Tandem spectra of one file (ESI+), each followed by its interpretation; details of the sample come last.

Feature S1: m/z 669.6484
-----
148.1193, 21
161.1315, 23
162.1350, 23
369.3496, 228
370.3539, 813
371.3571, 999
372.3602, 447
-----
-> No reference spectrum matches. Ranked ion formulas (unconfirmed): C41H85N2O4+ 0.19. tR 10.8 min.

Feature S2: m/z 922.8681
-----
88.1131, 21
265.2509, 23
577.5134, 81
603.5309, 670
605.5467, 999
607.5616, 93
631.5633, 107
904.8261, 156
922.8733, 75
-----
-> Composition C58H116NO6+; not identified further. This scan alone may not settle the call. Some main peaks are unassigned, so the spectrum may be mixed. tR 10.9 min.

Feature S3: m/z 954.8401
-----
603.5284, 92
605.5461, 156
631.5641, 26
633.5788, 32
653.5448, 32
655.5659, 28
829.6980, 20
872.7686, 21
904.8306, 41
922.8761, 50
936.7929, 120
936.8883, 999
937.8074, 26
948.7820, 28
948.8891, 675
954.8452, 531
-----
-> Tentative composition C61H112NO6+. Some main peaks are unassigned, so the spectrum may be mixed. tR 10.9 min.

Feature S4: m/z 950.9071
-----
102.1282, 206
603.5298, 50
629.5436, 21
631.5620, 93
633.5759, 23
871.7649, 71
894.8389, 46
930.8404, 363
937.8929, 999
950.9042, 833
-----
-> Composition C60H120NO6+; not identified further. This scan alone may not settle the call. Some main peaks are unassigned, so the spectrum may be mixed. tR 11.0 min.

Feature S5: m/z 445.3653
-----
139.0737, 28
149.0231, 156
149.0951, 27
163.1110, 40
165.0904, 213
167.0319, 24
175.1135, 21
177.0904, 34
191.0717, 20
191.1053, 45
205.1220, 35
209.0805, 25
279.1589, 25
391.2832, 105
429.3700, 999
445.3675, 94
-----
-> Composition C29H49O3+; not identified further. This scan alone may not settle the call. tR 11.1 min.

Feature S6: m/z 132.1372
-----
58.0687, 185
72.0813, 40 "C4H10N+"
86.0967, 287 "C5H12N+"
86.1060, 58
114.1277, 42 "C7H16N+"
114.1405, 25
115.0932, 17
132.1382, 999 "precursor"
-----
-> Likely formula C7H17NO ([M+H]+, ion C7H18NO+). Confidence 0.87. tR 11.2 min.

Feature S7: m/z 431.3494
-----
149.0952, 34
151.0745, 480 "C9H11O2+"
159.0796, 20
165.0901, 58 "C10H13O2+"
166.0939, 22
167.0687, 143 "C9H11O3+"
177.0903, 234 "C11H13O2+"
187.1129, 21
191.1052, 196 "C12H15O2+"
205.1215, 171 "C13H17O2+"
207.1010, 32
217.1206, 26
219.1368, 31
387.3226, 28
389.3373, 28
397.3456, 34
403.3527, 22
415.2674, 25
415.3536, 999
431.3483, 634 "precursor"
-----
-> Tentative composition C28H47O3+. This scan alone may not settle the call. Confidence 0.81. tR 11.2 min.

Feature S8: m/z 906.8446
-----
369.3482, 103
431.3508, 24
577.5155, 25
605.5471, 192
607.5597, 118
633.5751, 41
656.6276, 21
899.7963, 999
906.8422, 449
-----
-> Tentative composition C57H112NO6+. Some main peaks are unassigned, so the spectrum may be mixed. tR 11.2 min.

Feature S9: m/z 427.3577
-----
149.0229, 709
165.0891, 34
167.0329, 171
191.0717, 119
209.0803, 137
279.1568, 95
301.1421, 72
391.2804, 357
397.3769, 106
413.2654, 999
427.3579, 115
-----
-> Tentative composition C29H47O2+. This ion alone may not settle the call. Some main peaks are unassigned, so the spectrum may be mixed. tR 11.3 min.

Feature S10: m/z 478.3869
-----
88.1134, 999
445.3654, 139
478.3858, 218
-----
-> Tentative composition C29H52NO4+. This scan alone may not settle the call. tR 11.3 min.

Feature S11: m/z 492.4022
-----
60.0825, 21
102.1284, 999
163.1116, 26
165.0899, 120 "C10H13O2+"
166.0935, 31
177.0896, 25
205.1223, 33
429.3725, 495 "C29H49O2+"
431.3754, 323
492.4026, 74 "precursor"
-----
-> Composition C30H54NO4+; not identified further. This scan alone may not settle the call. Confidence 0.93. tR 11.4 min.

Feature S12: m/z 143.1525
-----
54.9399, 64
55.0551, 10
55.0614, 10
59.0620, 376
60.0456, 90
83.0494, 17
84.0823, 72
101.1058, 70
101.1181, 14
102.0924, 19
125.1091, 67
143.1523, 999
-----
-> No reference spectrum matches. Formula: undetermined. Neutral losses: C3H6 to 101.1058. Fragments with one fitting formula: 101.1058 C5H13N2+. tR 11.6 min.

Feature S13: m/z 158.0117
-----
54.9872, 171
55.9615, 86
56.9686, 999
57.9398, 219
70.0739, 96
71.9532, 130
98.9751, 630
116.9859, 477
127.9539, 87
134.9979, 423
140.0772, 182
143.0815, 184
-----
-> Reads as inorganic or metal-containing ion. Confidence 0.80. tR 11.8 min.

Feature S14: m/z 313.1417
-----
62.9838, 58
91.0544, 133 "C7H7+"
121.0262, 23
133.1007, 26
144.9851, 78
149.0223, 999 "C8H5O3+"
191.0698, 88 "C11H11O3+"
205.0839, 255 "C12H13O3+"
209.0790, 108 "C11H13O4+"
212.1366, 23
226.9869, 261
227.0283, 29
296.1918, 123
313.1402, 264 "precursor"
-----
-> Tentatively Benzyl butyl phthalate, CCCCOC(=O)c1ccccc1C(=O)OCc1ccccc1 or a related isomer (C19H20O4, [M+H]+). Confidence 0.59. tR 14.2 min.
Possible structures for C19H20O4 [M+H]+ (probability): Benzyl butyl phthalate, CCCCOC(=O)c1ccccc1C(=O)OCc1ccccc1, p=0.24; 1-O-butyl 2-O-(3-methylphenyl) benzene-1,2-dicarboxylate, CCCCOC(=O)c1ccccc1C(=O)Oc1cccc(C)c1, p=0.04; something else, p=0.72

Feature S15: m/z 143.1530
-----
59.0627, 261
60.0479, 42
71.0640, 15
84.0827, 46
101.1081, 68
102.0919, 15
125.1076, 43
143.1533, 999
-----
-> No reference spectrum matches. Formula: undetermined. tR 17.9 min.

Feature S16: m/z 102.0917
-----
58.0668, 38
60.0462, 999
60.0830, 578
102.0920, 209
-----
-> Tentative composition C5H12NO+. Some main peaks are unassigned, so the spectrum may be mixed. tR 17.9 min.

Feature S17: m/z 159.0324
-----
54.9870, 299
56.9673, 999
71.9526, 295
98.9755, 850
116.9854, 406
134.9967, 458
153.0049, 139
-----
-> Reads as inorganic or metal-containing ion. Confidence 0.80. tR 18.2 min.

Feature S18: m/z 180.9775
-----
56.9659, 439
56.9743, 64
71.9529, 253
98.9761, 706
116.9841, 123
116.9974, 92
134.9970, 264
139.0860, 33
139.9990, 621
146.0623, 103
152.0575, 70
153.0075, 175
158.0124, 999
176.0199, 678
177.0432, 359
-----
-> Likely calcium adduct ion: CaC4H6O4Na+. Confidence 0.73. tR 18.3 min.

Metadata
Run type: pooled QC
Data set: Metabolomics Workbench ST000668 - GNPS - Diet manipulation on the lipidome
